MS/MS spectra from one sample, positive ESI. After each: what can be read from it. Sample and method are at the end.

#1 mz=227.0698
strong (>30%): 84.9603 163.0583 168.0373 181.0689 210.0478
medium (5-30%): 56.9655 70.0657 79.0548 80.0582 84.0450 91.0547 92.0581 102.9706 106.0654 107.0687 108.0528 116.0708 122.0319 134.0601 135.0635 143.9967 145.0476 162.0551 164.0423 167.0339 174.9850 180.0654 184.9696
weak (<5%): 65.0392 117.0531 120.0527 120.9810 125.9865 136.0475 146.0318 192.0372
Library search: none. No formula scored well. Small ions: 116.0708 C5H10NO2+, 106.0654 C7H8N+, 91.0547 C7H7+, 84.0450 C4H6NO+, 79.0548 C6H7+, 70.0657 C4H8N+. Retention 374 s.

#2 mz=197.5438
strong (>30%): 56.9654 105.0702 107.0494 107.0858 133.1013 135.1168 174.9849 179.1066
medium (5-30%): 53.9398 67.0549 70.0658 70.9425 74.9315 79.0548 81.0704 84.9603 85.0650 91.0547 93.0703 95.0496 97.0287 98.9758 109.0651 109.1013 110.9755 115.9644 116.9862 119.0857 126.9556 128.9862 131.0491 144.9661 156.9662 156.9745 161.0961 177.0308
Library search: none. No formula scored well. Retention 397 s.

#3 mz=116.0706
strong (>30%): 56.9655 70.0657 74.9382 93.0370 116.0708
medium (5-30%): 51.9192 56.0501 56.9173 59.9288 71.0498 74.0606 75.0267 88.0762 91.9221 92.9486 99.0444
C5H10NO2+; most likely C5H9NO2 as [M+H]+. No structure assigned. Retention 404 s.

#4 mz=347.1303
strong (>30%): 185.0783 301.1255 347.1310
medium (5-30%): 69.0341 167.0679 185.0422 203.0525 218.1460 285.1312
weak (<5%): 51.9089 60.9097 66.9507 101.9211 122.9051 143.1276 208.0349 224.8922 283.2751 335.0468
C13H24NaO9+; most likely C13H24O9 as [M+Na]+. No structure assigned. Estimated probability 0.95. Retention 407 s.
Ranked candidates for C13H24O9 [M+Na]+: O=C(O)C(O)CCCCCOC1OC(CO)C(O)C(O)C1O (in silico) 11% | not listed 89%
Annotated peaks: 69.0341 = C4H5O+ | 167.0679 = C7H12NaO3+ (loss of C6H12O6) | 185.0422 = C6H10NaO5+ (loss of C7H14O4) | 185.0783 = C7H14NaO4+ (loss of C6H10O5) | 203.0525 = C6H12NaO6+ (loss of C7H12O3) | 285.1312 = C12H22NaO6+ (loss of CH2O3) | 347.1310 = precursor

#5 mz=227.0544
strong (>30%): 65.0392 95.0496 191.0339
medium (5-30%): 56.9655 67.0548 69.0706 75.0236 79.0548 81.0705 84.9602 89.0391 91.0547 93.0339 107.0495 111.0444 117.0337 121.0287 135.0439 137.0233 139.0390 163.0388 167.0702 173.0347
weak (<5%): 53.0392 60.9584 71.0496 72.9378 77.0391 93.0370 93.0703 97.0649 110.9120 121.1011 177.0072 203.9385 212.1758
[M+H]+ of C10H10O6; a weak lead is Chorismic acid, C=C(OC1C=C(C(=O)O)C=CC1O)C(=O)O or something close to it. Estimated probability 0.51. Retention 431 s.
Ranked candidates for C10H10O6 [M+H]+: Chorismic acid, C=C(OC1C=C(C(=O)O)C=CC1O)C(=O)O 9% | Isochorismate, C=C(OC1C=CC=C(C(=O)O)C1O)C(=O)O 6% | not listed 85%
Annotated peaks: 65.0392 = C5H5+ (loss of C5H6O6) | 67.0548 = C5H7+ (loss of C5H4O6) | 79.0548 = C6H7+ (loss of C4H4O6) | 81.0705 = C6H9+ (loss of C4H2O6) | 89.0391 = C7H5+ (loss of C3H6O6) | 91.0547 = C7H7+ (loss of C3H4O6) | 93.0339 = C6H5O+ (loss of C4H6O5) | 95.0496 = C6H7O+ (loss of C4H4O5) | 107.0495 = C7H7O+ (loss of C3H4O5) | 111.0444 = C6H7O2+ (loss of C4H4O4) | 117.0337 = C8H5O+ (loss of C2H6O5) | 121.0287 = C7H5O2+ (loss of C3H6O4) | 135.0439 = C8H7O2+ (loss of C2H4O4) | 137.0233 = C7H5O3+ (loss of C3H6O3) | 139.0390 = C7H7O3+ (loss of C3H4O3) | 163.0388 = C9H7O3+ (loss of CH2O2 + H2O) | 191.0339 = C10H7O4+ (loss of 2 H2O)

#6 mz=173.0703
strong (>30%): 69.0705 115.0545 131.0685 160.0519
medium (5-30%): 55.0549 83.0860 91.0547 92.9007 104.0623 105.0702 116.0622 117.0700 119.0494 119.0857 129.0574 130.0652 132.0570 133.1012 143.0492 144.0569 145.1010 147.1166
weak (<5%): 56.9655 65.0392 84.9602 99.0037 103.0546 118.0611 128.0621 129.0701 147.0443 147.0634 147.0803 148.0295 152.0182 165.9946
Tentative composition C10H9N2O+. This spectrum alone may not be enough to confirm it. Retention 456 s.

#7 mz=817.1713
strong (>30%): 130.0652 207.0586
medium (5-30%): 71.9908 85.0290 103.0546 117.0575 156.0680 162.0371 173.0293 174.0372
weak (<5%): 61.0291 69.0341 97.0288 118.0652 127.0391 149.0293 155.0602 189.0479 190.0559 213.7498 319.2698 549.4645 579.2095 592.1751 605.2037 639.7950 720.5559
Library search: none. No formula scored well. Small ions: 130.0652 C9H8N+, 103.0546 C8H7+, 85.0290 C4H5O2+. Commonly read as 130.0652 (indole methylene), though other structures fit. Retention 457 s.

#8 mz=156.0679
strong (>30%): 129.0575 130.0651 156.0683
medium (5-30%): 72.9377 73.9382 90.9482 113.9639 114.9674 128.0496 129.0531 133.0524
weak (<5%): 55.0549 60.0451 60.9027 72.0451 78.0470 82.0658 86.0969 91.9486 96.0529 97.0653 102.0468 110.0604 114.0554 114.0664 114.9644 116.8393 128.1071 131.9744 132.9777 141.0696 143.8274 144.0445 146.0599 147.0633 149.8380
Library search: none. No formula scored well. Precursor loses HCN to 129.0575. Small ions: 128.0496 C9H6N+, 72.0451 C3H6NO+, 55.0549 C4H7+. Retention 458 s.

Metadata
Sample origin: Arabidopsis thaliana
MS platform: Q Exactive
Study design: Arabidopsis thaliana wild type (Col) and a sulfotransferase 2a (st2a) mutant were wounded and leaves sampled 0 to 6 hours afterwards. Plants were grown under ambient light or far-red enriched light, to study how genotype and light affect the wound response metabolome.
This injection: time: 3 h after wounding; extract: methanol-water (1:1); genotype: sulfotransferase 2a mutant; material: leaves; method: C18 reverse phase, positive ESI, Q Exactive; treatment: wounding; setting: ambient light
Title: Athaliana WT mutant 0-6h positive mode
